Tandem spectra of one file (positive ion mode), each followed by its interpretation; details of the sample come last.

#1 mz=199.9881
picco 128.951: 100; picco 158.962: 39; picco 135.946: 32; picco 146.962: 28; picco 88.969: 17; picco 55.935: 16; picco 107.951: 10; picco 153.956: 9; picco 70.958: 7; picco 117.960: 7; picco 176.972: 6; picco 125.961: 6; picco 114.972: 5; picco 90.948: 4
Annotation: Reads as inorganic or metal-containing ion. Observed at 5.7 min.

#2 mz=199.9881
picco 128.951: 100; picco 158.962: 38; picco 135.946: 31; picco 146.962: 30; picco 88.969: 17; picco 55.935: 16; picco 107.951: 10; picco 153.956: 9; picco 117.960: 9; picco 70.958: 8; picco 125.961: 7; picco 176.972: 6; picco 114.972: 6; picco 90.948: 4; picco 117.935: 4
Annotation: Reads as inorganic or metal-containing ion. Observed at 6.8 min.

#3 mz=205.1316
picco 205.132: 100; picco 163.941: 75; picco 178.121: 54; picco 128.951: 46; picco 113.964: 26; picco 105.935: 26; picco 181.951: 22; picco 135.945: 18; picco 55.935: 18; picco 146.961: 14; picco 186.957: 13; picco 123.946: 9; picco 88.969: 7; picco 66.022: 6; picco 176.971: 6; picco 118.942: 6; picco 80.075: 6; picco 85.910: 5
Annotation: Ion formula C10H18N2NaO+; adduct and structure open. This ion alone may not settle the call. Some main peaks are unassigned, so the spectrum may be mixed. Observed at 5.8 min.

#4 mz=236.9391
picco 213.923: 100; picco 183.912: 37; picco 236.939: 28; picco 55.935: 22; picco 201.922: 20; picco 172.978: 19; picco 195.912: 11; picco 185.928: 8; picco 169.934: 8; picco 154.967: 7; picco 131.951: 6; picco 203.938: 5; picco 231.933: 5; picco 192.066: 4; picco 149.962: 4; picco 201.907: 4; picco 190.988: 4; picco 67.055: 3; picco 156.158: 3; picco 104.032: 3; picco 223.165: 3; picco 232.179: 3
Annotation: Reads as inorganic or metal-containing ion. Observed at 6.3 min.

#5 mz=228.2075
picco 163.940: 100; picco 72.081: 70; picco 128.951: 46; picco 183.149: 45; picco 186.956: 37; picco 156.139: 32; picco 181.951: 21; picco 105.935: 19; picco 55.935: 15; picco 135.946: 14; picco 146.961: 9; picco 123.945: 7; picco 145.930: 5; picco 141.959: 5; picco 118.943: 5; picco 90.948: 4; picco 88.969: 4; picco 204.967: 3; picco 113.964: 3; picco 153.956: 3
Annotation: Best ion formula, uncertain: C12H26N3O+. A better scan would help confirm this. Some main peaks are unassigned, so the spectrum may be mixed. Observed at 5.7 min.

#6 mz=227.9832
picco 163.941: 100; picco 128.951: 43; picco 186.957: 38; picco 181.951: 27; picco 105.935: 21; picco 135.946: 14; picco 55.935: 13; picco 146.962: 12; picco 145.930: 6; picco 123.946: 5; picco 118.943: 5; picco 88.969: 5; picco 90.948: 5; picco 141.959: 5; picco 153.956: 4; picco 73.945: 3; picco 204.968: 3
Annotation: Reads as inorganic or metal-containing ion. Observed at 6.2 min.

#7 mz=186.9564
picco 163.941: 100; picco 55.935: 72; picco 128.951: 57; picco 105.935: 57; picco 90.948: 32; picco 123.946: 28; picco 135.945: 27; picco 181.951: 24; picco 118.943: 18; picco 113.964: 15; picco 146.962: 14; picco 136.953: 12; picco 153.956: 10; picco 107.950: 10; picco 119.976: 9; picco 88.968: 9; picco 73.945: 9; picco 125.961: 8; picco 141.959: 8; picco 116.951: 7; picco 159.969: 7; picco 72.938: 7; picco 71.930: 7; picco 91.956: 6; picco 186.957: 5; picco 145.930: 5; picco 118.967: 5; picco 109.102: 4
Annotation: Reads as inorganic or metal-containing ion. Observed at 5.9 min.

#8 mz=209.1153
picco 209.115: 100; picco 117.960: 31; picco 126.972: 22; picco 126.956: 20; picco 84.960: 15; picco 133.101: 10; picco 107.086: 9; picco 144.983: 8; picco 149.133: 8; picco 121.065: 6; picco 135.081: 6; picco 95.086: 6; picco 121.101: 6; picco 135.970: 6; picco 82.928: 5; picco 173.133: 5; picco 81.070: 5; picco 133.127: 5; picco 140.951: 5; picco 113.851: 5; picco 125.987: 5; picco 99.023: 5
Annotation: Ion formula C10H18NaO3+; adduct and structure open. This ion alone may not settle the call. Observed at 6.7 min.

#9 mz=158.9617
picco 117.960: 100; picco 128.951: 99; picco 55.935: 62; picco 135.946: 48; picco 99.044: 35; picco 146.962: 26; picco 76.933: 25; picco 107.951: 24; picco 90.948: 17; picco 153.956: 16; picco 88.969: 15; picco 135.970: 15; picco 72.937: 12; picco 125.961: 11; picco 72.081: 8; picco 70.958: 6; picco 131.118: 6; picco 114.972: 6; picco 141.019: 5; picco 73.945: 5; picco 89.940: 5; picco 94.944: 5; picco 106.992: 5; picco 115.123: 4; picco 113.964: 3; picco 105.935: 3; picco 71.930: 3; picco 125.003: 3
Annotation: Reads as inorganic or metal-containing ion. Observed at 6.3 min.

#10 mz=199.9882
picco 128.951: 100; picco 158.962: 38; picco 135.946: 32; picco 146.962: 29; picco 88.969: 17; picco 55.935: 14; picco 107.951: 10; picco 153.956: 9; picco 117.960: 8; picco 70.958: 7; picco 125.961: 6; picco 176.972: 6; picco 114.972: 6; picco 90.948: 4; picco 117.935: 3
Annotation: Reads as inorganic or metal-containing ion. Observed at 6.1 min.

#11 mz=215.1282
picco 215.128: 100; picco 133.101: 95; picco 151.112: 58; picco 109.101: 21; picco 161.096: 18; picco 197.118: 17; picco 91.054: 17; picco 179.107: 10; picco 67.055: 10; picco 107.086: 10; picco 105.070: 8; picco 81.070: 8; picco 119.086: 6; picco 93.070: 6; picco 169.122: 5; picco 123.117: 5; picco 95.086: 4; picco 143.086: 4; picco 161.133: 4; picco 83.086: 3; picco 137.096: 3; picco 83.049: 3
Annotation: A weak lead: FA 11:2;O2, C11H18O4, [M+H]+. Observed at 6.4 min.
Peak assignments: 67.055 = C5H7+; 81.070 = C6H9+; 91.054 = C7H7+; 93.070 = C7H9+; 95.086 = C7H11+; 105.070 = C8H9+; 107.086 = C8H11+; 109.101 = C8H13+; 119.086 = C9H11+ (C2H8O4 lost); 123.117 = C9H15+ (C2H4O4 lost); 133.101 = C10H13+ (CH6O4 lost); 143.086 = C11H11+ (H8O4 lost); 151.112 = C10H15O+ (CH2O2 + H2O lost); 161.096 = C11H13O+ (3 H2O lost); 169.122 = C10H17O2+ (CH2O2 lost); 179.107 = C11H15O2+ (2 H2O lost); 197.118 = C11H17O3+ (H2O lost); 215.128 = precursor

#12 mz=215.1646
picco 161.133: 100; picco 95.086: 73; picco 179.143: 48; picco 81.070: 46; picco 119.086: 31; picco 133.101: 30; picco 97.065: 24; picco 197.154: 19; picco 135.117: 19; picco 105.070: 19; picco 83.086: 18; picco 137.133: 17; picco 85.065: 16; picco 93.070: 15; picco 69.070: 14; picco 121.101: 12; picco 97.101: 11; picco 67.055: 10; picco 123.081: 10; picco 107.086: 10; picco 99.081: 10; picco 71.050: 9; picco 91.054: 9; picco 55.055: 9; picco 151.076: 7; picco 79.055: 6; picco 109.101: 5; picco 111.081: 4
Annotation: C12H23O3+; most likely C12H22O3 as [M+H]+. No structure assigned. Observed at 6.0 min.
Peak assignments: 55.055 = C4H7+; 67.055 = C5H7+; 69.070 = C5H9+; 71.050 = C4H7O+; 79.055 = C6H7+; 81.070 = C6H9+; 83.086 = C6H11+; 85.065 = C5H9O+; 91.054 = C7H7+; 93.070 = C7H9+; 95.086 = C7H11+; 97.065 = C6H9O+; 97.101 = C7H13+; 99.081 = C6H11O+; 105.070 = C8H9+; 107.086 = C8H11+; 109.101 = C8H13+; 111.081 = C7H11O+; 119.086 = C9H11+ (C3H12O3 lost); 133.101 = C10H13+ (C2H10O3 lost); 135.117 = C10H15+ (C2H8O3 lost); 137.133 = C10H17+ (C2H6O3 lost); 161.133 = C12H17+ (3 H2O lost); 179.143 = C12H19O+ (2 H2O lost); 197.154 = C12H21O2+ (H2O lost)

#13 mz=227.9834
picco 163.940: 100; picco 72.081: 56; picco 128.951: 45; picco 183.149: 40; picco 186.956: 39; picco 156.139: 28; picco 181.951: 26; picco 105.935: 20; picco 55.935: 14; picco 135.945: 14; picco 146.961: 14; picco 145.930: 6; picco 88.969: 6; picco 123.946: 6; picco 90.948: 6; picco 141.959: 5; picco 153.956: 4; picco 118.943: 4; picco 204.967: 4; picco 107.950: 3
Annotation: Reads as inorganic or metal-containing ion. Observed at 5.8 min.

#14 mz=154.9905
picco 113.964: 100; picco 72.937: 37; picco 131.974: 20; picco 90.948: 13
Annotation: Reads as inorganic or metal-containing ion. Observed at 6.5 min.

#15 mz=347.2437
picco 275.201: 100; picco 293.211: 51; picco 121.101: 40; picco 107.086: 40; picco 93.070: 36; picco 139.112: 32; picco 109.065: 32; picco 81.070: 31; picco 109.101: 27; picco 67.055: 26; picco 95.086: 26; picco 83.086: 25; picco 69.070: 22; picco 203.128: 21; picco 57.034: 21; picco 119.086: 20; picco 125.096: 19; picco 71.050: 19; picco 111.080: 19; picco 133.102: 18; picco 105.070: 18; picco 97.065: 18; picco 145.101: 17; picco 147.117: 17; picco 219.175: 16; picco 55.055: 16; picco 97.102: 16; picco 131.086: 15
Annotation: A weak lead: FA 18:1;O4, C18H34O6, [M+H]+. Observed at 6.8 min.
Peak assignments: 55.055 = C4H7+; 57.034 = C3H5O+; 67.055 = C5H7+; 69.070 = C5H9+; 71.050 = C4H7O+; 81.070 = C6H9+; 83.086 = C6H11+; 93.070 = C7H9+; 95.086 = C7H11+; 97.065 = C6H9O+; 97.102 = C7H13+; 105.070 = C8H9+; 107.086 = C8H11+; 109.065 = C7H9O+; 109.101 = C8H13+; 111.080 = C7H11O+; 119.086 = C9H11+; 125.096 = C8H13O+; 131.086 = C10H11+; 133.102 = C10H13+; 139.112 = C9H15O+; 145.101 = C11H13+; 147.117 = C11H15+; 203.128 = C10H19O4+; 219.175 = C15H23O+; 275.201 = C18H27O2+ (H8O4 lost); 293.211 = C18H29O3+ (3 H2O lost)

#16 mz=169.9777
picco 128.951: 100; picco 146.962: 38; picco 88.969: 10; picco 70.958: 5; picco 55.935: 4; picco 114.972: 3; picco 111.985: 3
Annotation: Reads as inorganic or metal-containing ion. Observed at 6.7 min.

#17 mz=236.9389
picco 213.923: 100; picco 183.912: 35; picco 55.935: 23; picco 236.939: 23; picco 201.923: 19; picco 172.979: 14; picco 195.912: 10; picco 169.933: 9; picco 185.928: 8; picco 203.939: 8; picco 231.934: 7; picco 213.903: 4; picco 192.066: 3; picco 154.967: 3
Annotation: Reads as inorganic or metal-containing ion. Observed at 5.7 min.

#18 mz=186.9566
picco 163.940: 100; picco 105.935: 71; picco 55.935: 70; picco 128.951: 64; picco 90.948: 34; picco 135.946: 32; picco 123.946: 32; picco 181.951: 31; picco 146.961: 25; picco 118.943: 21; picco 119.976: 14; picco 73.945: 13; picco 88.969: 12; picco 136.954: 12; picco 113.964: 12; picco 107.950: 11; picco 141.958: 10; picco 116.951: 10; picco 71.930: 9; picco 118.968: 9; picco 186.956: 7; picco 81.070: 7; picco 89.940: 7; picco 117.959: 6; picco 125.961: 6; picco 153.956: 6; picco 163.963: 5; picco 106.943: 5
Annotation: Reads as inorganic or metal-containing ion. Observed at 6.6 min.

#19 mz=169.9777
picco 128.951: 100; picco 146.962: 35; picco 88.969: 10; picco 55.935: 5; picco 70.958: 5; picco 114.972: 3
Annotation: Reads as inorganic or metal-containing ion. Observed at 6.0 min.

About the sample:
MS platform: Q Exactive
Study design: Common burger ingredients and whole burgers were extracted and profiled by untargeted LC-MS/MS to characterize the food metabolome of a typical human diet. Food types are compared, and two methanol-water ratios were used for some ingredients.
Sample metadata: method: reverse phase C18, positive ESI, Q Exactive; extract: methanol-water 4:1; material: Lettuce
Data set: Burger ingredients common human diet
